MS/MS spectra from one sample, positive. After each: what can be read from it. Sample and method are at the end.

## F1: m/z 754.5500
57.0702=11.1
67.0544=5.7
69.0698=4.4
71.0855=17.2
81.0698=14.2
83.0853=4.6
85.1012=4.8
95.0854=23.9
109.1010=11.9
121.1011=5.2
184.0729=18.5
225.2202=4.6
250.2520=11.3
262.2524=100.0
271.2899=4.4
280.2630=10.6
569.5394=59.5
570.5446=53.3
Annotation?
Fragments with one fitting formula: 121.1011 C9H13+, 109.1010 C8H13+, 95.0854 C7H11+, 81.0698 C6H9+, 71.0855 C5H11+, 67.0544 C5H7+, 57.0702 C4H9+. Eluted at 16.0 min. CE 27.5.

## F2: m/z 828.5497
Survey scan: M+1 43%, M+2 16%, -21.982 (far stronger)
67.0543=2.9
71.0730=2.0
81.0699=2.7
86.0963=41.8 <C5H12N+>
95.0853=3.8
146.9815=77.8 <C2H5NaO4P+>
441.2368=2.9
513.2386=4.5 <C27H39NaO6P+>
623.5023=14.2
645.4839=100.0
646.4873=4.7
769.4784=9.1 <C43H71NaO8P+ loss of C3H9N>
What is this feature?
Ion C46H80NNaO8P+, likely [M+Na]+ of C46H80NO8P; structure open. Confidence 0.87. Eluted at 16.1 min. CE 27.5.

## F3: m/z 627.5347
57.0702=61.3 <C4H9+>
67.0544=56.2 <C5H7+>
69.0700=43.0 <C5H9+>
71.0855=57.6 <C5H11+>
79.0540=27.4 <C6H7+>
81.0698=74.7 <C6H9+>
83.0853=50.8 <C6H11+>
85.1011=50.9 <C6H13+>
91.0540=44.8 <C7H7+>
93.0698=44.0 <C7H9+>
95.0854=100.0 <C7H11+>
105.0697=33.0 <C8H9+>
107.0851=25.4 <C8H11+>
109.1011=55.8 <C8H13+>
119.0855=42.2 <C9H11+>
121.1011=32.3 <C9H13+>
133.1011=29.2 <C10H13+>
627.5323=62.1 <C41H71O4+ precursor>
What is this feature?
Ion formula probably C41H71O4+. Confidence 0.51. Eluted at 16.2 min. CE 27.5.

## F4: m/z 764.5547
67.0543=11.7 <C5H7+>
69.0699=6.8 <C5H9+>
81.0698=17.2 <C6H9+>
83.0855=7.1 <C6H11+>
91.0541=8.4 <C7H7+>
93.0698=8.8 <C7H9+>
95.0854=17.5 <C7H11+>
105.0698=6.6 <C8H9+>
109.1012=7.8 <C8H13+>
119.0854=7.4 <C9H11+>
121.1010=9.3 <C9H13+>
133.1010=7.8 <C10H13+>
184.0731=100.0
195.0027=7.3
337.2729=20.8 <C21H37O3+>
339.2888=12.0 <C21H39O3+>
575.5034=9.8 <C37H67O4+>
623.5023=29.5
Best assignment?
Ion C44H79NO7P+, likely [M+H]+ of C44H78NO7P; structure open. Confidence 0.90. The spectrum may be mixed. Eluted at 16.2 min. CE 27.5.

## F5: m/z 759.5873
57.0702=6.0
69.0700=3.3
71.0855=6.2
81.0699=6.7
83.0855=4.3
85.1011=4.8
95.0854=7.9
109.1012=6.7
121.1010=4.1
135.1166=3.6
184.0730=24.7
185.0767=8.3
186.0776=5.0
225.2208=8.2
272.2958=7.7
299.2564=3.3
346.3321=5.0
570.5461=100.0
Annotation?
Fragments with one fitting formula: 109.1012 C8H13+, 95.0854 C7H11+, 81.0699 C6H9+, 71.0855 C5H11+, 57.0702 C4H9+. Tentative formulas, best first: C45H79N2O7+ 0.22. Eluted at 16.0 min. CE 27.5.

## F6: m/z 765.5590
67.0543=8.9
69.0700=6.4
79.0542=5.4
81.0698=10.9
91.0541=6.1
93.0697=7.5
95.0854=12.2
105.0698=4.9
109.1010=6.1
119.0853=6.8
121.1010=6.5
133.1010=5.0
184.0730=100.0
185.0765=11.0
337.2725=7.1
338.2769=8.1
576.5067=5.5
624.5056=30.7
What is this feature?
Probably PC O-36:6, C44H78NO7P, as [M+H]+. The selected precursor is its M+1 isotope peak. Confidence 0.83. The spectrum may be mixed. Eluted at 16.2 min. CE 27.5.

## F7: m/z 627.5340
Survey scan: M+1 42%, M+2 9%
57.0702=28.0 <C4H9+>
67.0544=64.9 <C5H7+>
69.0698=64.0 <C5H9+>
79.0542=34.6 <C6H7+>
81.0698=95.1 <C6H9+>
83.0855=49.5 <C6H11+>
93.0698=92.1 <C7H9+>
95.0854=100.0 <C7H11+>
97.1012=47.6 <C7H13+>
107.0853=64.2 <C8H11+>
109.1011=53.4 <C8H13+>
119.0857=14.3 <C9H11+>
121.1010=69.8 <C9H13+>
123.1164=15.0 <C9H15+>
135.1163=57.0 <C10H15+>
149.0740=15.2
163.1477=24.1 <C12H19+>
627.5346=71.6 <C41H71O4+ precursor>
Identity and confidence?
Ion C41H71O4+, likely [M+H-H2O]+ of C41H72O5; structure open. Confidence 0.85. Eluted at 15.8 min. CE 27.5.

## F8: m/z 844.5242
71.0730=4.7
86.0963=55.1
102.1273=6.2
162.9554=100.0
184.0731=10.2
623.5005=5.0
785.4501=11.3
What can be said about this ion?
Mass differences fit C3H9N to 785.4501. Fragments with one fitting formula: 102.1273 C6H16N+, 86.0963 C5H12N+. Eluted at 16.1 min. CE 27.5.

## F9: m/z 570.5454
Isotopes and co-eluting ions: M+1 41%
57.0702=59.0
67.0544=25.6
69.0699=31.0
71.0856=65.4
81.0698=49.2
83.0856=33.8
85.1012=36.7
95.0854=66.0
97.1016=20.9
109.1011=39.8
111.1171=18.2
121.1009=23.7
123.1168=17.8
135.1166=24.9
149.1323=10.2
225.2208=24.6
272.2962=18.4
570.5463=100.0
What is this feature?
Fragments with one fitting formula: 149.1323 C11H17+, 135.1166 C10H15+, 123.1168 C9H15+, 121.1009 C9H13+, 111.1171 C8H15+, 109.1011 C8H13+, 97.1016 C7H13+, 95.0854 C7H11+, 85.1012 C6H13+, 83.0856 C6H11+, 81.0698 C6H9+, 71.0856 C5H11+, 69.0699 C5H9+, 67.0544 C5H7+, 57.0702 C4H9+. Eluted at 16.3 min. CE 27.5.

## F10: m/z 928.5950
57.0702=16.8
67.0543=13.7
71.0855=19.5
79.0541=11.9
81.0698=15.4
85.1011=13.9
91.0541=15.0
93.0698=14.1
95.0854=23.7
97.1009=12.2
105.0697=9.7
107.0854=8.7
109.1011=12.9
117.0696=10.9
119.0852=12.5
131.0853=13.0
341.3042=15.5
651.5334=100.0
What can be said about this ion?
Fragments with one fitting formula: 131.0853 C10H11+, 119.0852 C9H11+, 117.0696 C9H9+, 109.1011 C8H13+, 107.0854 C8H11+, 105.0697 C8H9+, 97.1009 C7H13+, 95.0854 C7H11+, 93.0698 C7H9+, 91.0541 C7H7+, 85.1011 C6H13+, 81.0698 C6H9+, 79.0541 C6H7+, 71.0855 C5H11+, 67.0543 C5H7+, 57.0702 C4H9+. Eluted at 16.1 min. CE 27.5.

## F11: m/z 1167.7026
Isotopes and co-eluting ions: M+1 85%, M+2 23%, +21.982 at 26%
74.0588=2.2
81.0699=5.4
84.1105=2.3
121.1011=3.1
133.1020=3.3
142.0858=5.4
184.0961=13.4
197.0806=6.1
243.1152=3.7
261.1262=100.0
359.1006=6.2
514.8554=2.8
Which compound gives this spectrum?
Fragments with one fitting formula: 142.0858 C7H12NO2+, 81.0699 C6H9+. Eluted at 15.8 min. CE 27.5.

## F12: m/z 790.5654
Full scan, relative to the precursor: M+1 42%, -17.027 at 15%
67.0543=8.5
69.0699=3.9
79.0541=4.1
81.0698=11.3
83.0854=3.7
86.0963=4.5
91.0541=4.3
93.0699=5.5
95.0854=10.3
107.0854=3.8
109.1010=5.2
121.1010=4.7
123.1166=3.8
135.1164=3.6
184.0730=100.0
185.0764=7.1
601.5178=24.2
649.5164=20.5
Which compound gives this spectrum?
Fragments with one fitting formula: 109.1010 C8H13+, 95.0854 C7H11+, 93.0699 C7H9+, 81.0698 C6H9+, 67.0543 C5H7+. Eluted at 15.8 min. CE 27.5.

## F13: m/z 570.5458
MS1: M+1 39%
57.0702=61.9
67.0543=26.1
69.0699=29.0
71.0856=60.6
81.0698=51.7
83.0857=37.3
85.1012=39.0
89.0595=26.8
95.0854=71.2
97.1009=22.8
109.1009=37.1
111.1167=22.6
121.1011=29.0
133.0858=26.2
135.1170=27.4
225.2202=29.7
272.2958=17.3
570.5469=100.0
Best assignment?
Fragments with one fitting formula: 135.1170 C10H15+, 133.0858 C6H13O3+, 121.1011 C9H13+, 111.1167 C8H15+, 109.1009 C8H13+, 97.1009 C7H13+, 95.0854 C7H11+, 89.0595 C4H9O2+, 85.1012 C6H13+, 83.0857 C6H11+, 81.0698 C6H9+, 71.0856 C5H11+, 69.0699 C5H9+, 67.0543 C5H7+, 57.0702 C4H9+. Eluted at 15.9 min. CE 27.5.

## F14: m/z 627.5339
57.0703=10.7 <C4H9+>
67.0543=73.8 <C5H7+>
69.0699=51.0 <C5H9+>
70.9768=13.1
71.0855=11.3 <C5H11+>
79.0542=12.5 <C6H7+>
81.0698=76.5 <C6H9+>
83.0853=12.6 <C6H11+>
93.0696=46.2 <C7H9+>
95.0853=100.0 <C7H11+>
97.1011=41.7 <C7H13+>
107.0851=44.8 <C8H11+>
109.1011=56.4 <C8H13+>
121.1012=16.8 <C9H13+>
123.1169=17.8 <C9H15+>
133.1008=11.7 <C10H13+>
135.1167=21.2 <C10H15+>
627.5314=49.1 <C41H71O4+ precursor>
Which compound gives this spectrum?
Ion formula probably C41H71O4+. Likely class: Glycerolipids. Confidence 0.87. Eluted at 16.0 min. CE 27.5.

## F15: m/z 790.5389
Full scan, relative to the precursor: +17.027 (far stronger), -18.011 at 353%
67.0543=3.2
81.0698=3.8
86.0962=3.8
91.0540=2.1
93.0698=2.9
95.0853=3.7
184.0730=100.0
601.5178=7.1 <C39H69O4+>
649.5170=7.7 <C43H69O4+>
Best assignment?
Ion formula probably C45H77NO8P+. Confidence 0.86. Eluted at 16.2 min. CE 27.5.

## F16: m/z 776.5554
67.0543=4.7 <C5H7+>
69.0699=3.2
79.0540=3.4
81.0698=5.0 <C6H9+>
83.0853=2.8
86.0963=4.5 <C5H12N+>
91.0541=3.3
93.0698=3.6
95.0854=5.7 <C7H11+>
97.1010=3.1
109.1010=2.7
121.1009=3.8
131.0853=2.8
184.0729=100.0
207.9977=10.2
339.2881=4.1 <C21H39O3+>
340.2922=3.5
635.5018=16.8
Annotation?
Ion formula probably C45H79NO7P+. The spectrum may be mixed. Eluted at 15.8 min. CE 27.5.

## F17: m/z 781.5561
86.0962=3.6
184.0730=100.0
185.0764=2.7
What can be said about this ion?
Probably PC 36:5, C44H78NO8P, as [M+H]+. The selected precursor is its M+1 isotope peak. Confidence 0.88. Eluted at 15.9 min. CE 27.5.

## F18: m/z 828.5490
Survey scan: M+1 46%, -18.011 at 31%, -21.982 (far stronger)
81.0700=2.2
86.0963=42.8 <C5H12N+>
95.0855=3.5
146.9815=80.5 <C2H5NaO4P+>
184.0730=47.6
185.0764=4.5
623.5025=12.0
645.4839=100.0
646.4863=4.9
769.4786=12.7 <C43H71NaO8P+ loss of C3H9N>
Identity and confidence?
Ion C46H80NNaO8P+, likely [M+Na]+ of C46H80NO8P; structure open. Confidence 0.83. Eluted at 15.8 min. CE 27.5.

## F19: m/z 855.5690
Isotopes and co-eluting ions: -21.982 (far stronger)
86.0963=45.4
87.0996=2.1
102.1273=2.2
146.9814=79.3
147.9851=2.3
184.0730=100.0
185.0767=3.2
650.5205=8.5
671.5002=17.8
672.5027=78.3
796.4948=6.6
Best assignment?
Ion formula C48H82NNaO8P+; adduct and structure open. The selected precursor is its M+1 isotope peak. Confidence 0.92. Eluted at 15.8 min. CE 27.5.

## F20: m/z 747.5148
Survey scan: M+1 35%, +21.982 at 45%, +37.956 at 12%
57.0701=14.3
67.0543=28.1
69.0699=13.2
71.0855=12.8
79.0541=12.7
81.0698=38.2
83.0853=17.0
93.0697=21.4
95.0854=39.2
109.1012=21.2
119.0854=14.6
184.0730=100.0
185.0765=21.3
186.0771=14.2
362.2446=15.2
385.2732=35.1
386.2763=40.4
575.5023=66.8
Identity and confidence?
Fragments with one fitting formula: 119.0854 C9H11+, 109.1012 C8H13+, 95.0854 C7H11+, 93.0697 C7H9+, 83.0853 C6H11+, 81.0698 C6H9+, 79.0541 C6H7+, 71.0855 C5H11+, 69.0699 C5H9+, 67.0543 C5H7+, 57.0701 C4H9+. Tentative formulas, best first: C42H71N2O9+ 0.20. Eluted at 15.8 min. CE 27.5.

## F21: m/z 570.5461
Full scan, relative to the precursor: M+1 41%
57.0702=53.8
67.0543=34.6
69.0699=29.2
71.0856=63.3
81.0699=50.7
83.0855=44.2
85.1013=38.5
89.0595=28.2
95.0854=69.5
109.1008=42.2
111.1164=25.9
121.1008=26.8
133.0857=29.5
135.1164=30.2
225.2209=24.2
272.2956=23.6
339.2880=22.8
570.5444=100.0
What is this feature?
Fragments with one fitting formula: 135.1164 C10H15+, 133.0857 C6H13O3+, 121.1008 C9H13+, 111.1164 C8H15+, 109.1008 C8H13+, 95.0854 C7H11+, 89.0595 C4H9O2+, 85.1013 C6H13+, 83.0855 C6H11+, 81.0699 C6H9+, 71.0856 C5H11+, 69.0699 C5H9+, 67.0543 C5H7+, 57.0702 C4H9+. Eluted at 15.7 min. CE 27.5.

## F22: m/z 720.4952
86.0963=3.0
184.0731=100.0
185.0767=12.6
336.2290=2.2
385.2728=6.8 <C25H37O3+>
What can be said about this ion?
Ion C41H71NO7P+, likely [M+H]+ of C41H70NO7P; structure open. Likely class: Glycerophospholipids. Confidence 0.74. The spectrum may be mixed. Eluted at 15.7 min. CE 27.5.

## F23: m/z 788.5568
67.0543=7.5 <C5H7+>
79.0541=4.2 <C6H7+>
81.0698=8.5 <C6H9+>
86.0963=4.8 <C5H12N+>
91.0541=5.0 <C7H7+>
93.0697=5.2 <C7H9+>
95.0853=6.9 <C7H11+>
105.0698=3.2
107.0853=2.8
109.1010=4.0
117.0698=2.8
119.0853=3.6
121.1010=3.4
123.1166=2.7
131.0852=3.2
133.1008=3.1
184.0730=100.0
647.5010=19.3
Identity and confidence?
Ion formula probably C46H79NO7P+. Confidence 0.60. The spectrum may be mixed. Eluted at 15.9 min. CE 27.5.

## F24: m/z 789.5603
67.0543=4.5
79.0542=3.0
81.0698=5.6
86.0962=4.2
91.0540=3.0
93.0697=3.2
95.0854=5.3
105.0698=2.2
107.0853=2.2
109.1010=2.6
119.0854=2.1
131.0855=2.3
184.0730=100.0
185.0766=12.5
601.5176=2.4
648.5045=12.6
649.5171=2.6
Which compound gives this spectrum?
Fragments with one fitting formula: 95.0854 C7H11+, 81.0698 C6H9+. The spectrum may be mixed. Eluted at 15.8 min. CE 27.5.

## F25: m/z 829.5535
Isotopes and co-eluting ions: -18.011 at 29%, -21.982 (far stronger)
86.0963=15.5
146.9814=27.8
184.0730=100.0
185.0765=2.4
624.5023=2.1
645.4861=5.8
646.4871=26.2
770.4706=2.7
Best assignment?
Ion formula probably C46H80NNaO8P+. The selected precursor is its M+1 isotope peak. Confidence 0.83. Eluted at 15.8 min. CE 27.5.

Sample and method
MS platform: Thermo Q Exactive Orbitrap
Run type: pooled QC
Method: positive mode
This injection: treatment: Control Diet; material: Heart; genotype: WT
Title: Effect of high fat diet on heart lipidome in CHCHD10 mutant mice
